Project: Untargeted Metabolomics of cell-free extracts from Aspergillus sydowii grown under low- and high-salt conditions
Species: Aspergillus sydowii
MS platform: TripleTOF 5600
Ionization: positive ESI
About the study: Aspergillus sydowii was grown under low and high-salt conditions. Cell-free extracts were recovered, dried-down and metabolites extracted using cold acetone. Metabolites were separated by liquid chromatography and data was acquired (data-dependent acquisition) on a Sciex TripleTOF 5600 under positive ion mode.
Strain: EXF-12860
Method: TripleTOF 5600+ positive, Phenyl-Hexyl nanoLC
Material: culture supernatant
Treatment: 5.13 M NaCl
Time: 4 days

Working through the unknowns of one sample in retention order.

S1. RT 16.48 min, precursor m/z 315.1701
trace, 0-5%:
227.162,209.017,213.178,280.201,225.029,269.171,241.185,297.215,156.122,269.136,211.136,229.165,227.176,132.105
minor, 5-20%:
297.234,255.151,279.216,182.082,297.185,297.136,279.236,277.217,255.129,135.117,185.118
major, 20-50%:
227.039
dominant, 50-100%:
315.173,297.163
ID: Best ion formula, uncertain: C18H23N2O3+.

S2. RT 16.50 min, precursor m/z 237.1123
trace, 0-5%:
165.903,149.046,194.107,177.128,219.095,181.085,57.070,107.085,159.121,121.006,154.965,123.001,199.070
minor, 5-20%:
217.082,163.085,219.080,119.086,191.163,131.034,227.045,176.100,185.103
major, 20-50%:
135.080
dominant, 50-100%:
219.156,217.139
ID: Best ion formula, uncertain: C13H17O4+. This spectrum alone may not be enough to confirm it.

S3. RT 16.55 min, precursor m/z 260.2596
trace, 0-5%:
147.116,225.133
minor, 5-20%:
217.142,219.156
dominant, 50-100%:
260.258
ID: Best ion formula, uncertain: C15H34NO2+.
